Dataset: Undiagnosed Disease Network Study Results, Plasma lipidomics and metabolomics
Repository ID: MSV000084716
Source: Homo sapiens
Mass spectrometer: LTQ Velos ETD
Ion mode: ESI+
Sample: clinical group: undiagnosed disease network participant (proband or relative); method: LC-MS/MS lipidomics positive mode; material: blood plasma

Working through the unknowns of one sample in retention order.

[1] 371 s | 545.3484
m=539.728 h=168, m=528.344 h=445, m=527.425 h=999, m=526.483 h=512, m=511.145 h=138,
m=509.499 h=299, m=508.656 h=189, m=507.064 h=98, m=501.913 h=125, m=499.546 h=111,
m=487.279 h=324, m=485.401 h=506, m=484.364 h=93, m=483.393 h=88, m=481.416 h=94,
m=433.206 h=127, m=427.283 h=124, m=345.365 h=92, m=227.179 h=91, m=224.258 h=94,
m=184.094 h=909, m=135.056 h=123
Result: Ion formula probably C31H50N2O4P+. This ion alone may not settle the call. Much of the strong signal is not assigned to this ion.

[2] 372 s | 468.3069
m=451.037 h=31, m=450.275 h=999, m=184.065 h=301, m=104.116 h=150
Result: Ion formula probably C22H47NO7P+.

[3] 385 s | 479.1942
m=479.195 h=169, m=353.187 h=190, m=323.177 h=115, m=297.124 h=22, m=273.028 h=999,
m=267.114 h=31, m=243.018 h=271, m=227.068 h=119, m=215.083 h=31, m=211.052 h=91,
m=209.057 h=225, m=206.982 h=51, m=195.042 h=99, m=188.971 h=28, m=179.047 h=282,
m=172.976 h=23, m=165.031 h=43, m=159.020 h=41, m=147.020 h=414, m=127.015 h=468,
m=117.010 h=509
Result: C21H37O8P2+; most likely C21H36O8P2 as [M+H]+. No structure assigned.
Annotated peaks: 127.015 C2H8O4P+ | 147.020 C5H8O3P+ | 159.020 C6H8O3P+ | 165.031 C5H10O4P+ | 179.047 C6H12O4P+ | 195.042 C6H12O5P+ | 206.982 C2H9O7P2+ | 209.057 C7H14O5P+ | 211.052 C10H12O3P+ | 243.018 C6H13O6P2+ | 273.028 C7H15O7P2+ | 323.177 C18H28O3P+ | 353.187 C19H30O4P+ | 479.195 precursor
Structure candidates for C21H36O8P2 [M+H]+, most likely first: COP(=O)(OC)OCC1(CO)COP(Oc2ccc(C(C)(C)C)cc2C(C)(C)C)OC1 (in silico) 13% | none of these 87%

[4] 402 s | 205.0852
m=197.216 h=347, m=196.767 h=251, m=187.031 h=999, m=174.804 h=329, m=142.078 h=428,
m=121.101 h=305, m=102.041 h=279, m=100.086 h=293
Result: Ion formula probably C12H13O3+. This scan alone may not settle the call.

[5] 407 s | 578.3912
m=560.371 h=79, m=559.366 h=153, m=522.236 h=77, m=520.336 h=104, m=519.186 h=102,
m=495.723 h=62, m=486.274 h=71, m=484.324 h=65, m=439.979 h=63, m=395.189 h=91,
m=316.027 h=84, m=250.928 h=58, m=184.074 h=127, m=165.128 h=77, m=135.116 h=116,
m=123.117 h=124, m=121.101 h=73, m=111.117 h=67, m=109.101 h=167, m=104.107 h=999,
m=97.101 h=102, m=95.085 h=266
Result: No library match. No confident formula. Fragments with one fitting formula: 135.116 C10H15+, 123.117 C9H15+, 121.101 C9H13+, 111.117 C8H15+, 109.101 C8H13+, 104.107 C5H14NO+, 97.101 C7H13+, 95.085 C7H11+. Commonly read as 104.107 (choline), though other structures fit.

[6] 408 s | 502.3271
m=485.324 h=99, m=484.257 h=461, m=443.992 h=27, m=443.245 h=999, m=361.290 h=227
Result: Ion formula probably C26H49NO6P+. This scan alone may not settle the call.

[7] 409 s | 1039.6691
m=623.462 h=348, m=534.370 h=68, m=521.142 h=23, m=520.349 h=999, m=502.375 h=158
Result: Ion formula probably C52H101N2O14P2+. This scan alone may not settle the call. Much of the strong signal is not assigned to this ion.

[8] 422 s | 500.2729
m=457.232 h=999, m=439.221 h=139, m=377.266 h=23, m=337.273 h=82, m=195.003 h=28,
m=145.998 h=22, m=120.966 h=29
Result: A weak lead: LPE 18:2, C23H44NO7P, [M+Na]+.
Annotated peaks: 337.273 C21H37O3+ | 439.221 C21H37NaO6P+ (C2H7NO lost) | 457.232 C21H39NaO7P+ (C2H5N lost)

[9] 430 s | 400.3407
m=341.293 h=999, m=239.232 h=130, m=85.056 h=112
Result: Composition C23H46NO4+; not identified further.

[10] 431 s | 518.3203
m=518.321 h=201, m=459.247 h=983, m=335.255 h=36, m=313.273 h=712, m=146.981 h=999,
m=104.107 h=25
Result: A weak lead: LPC 16:0, C24H50NO7P, [M+Na]+.
Annotated peaks: 146.981 C2H5NaO4P+ | 313.273 C19H37O3+ | 459.247 C21H41NaO7P+ (C3H9N lost) | 518.321 precursor

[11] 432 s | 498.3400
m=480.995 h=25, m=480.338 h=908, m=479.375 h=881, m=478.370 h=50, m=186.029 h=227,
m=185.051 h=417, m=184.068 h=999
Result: Ion formula probably C27H48NO7+. This scan alone may not settle the call. Much of the strong signal is not assigned to this ion.

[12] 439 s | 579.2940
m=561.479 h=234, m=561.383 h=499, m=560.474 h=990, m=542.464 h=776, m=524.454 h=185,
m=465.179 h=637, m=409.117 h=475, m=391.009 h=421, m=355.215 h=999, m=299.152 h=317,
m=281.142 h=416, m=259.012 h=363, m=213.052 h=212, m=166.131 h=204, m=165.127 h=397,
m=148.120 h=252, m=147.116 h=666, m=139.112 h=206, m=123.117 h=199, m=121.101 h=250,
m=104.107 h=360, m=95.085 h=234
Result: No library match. No confident formula. Fragments with one fitting formula: 165.127 C11H17O+, 147.116 C11H15+, 139.112 C9H15O+, 123.117 C9H15+, 121.101 C9H13+, 104.107 C5H14NO+, 95.085 C7H11+. Commonly read as 104.107 (choline), though other structures fit.

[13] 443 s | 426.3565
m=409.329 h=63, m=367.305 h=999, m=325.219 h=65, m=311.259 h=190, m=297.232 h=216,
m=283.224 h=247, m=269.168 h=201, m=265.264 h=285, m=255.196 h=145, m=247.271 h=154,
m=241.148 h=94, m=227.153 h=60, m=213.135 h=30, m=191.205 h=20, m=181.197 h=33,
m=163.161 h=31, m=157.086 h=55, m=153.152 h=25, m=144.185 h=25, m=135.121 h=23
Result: Ion formula probably C25H48NO4+. This scan alone may not settle the call.

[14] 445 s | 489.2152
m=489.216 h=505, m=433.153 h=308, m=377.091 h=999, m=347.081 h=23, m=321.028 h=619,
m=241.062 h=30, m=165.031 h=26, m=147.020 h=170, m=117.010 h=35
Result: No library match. Tentative formulas, best first: C23H39O7P2+ (100% of fragment height). Losses from the precursor: C4H8 to 433.153.

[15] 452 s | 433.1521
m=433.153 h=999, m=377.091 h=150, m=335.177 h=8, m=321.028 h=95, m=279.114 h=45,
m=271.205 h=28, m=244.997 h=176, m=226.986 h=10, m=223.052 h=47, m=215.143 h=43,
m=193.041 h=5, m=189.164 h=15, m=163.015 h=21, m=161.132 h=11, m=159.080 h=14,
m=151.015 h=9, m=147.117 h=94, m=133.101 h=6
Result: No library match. Tentative formulas, best first: C24H27NaO4P+ (100% of fragment height). Losses from the precursor: C4H8 to 377.091. Fragments with one fitting formula: 161.132 C12H17+, 147.117 C11H15+.

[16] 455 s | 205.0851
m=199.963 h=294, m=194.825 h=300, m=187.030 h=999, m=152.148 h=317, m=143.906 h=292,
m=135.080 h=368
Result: Ion formula probably C12H13O3+. This scan alone may not settle the call.

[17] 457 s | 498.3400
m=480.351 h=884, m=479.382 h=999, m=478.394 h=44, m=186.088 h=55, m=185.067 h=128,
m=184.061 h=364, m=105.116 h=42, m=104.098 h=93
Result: Ion formula probably C27H48NO7+. This scan alone may not settle the call. Much of the strong signal is not assigned to this ion.

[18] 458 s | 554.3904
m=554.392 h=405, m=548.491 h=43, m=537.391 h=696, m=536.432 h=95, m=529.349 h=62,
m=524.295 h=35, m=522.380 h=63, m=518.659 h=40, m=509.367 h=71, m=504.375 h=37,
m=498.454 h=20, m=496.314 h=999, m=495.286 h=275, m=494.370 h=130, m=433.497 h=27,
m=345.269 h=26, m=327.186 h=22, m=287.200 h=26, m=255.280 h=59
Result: Ion formula probably C26H57N3O7P+. This scan alone may not settle the call.
Annotated peaks: 255.280 C16H35N2+ | 494.370 C24H53N3O5P+ (C2H4O2 lost) | 496.314 C22H47N3O7P+ (C4H10 lost) | 554.392 precursor

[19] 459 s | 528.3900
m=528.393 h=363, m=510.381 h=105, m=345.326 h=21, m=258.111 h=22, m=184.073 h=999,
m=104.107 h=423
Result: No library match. Tentative formulas, best first: C28H55N3O4P+ (100% of fragment height). Losses from the precursor: H2O to 510.381. Fragments with one fitting formula: 104.107 C5H14NO+. Commonly read as 104.107 (choline), though other structures fit.

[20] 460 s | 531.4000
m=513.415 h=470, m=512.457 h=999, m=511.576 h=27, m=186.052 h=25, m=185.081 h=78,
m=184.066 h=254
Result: Ion formula probably C33H55O5+. This scan alone may not settle the call. Much of the strong signal is not assigned to this ion.

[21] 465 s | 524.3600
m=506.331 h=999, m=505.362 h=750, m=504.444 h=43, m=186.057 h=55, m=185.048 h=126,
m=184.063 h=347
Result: Composition C26H53NO7P+; not identified further. What was isolated is the M+2 isotope of that ion.

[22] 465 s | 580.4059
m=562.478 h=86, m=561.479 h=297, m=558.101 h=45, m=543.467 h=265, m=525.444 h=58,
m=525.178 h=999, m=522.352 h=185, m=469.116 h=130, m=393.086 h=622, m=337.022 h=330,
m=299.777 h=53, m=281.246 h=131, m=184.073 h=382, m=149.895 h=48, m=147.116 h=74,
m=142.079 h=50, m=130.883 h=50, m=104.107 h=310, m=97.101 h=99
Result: Ion formula probably C28H59N3O7P+. This scan alone may not settle the call. Much of the strong signal is not assigned to this ion.
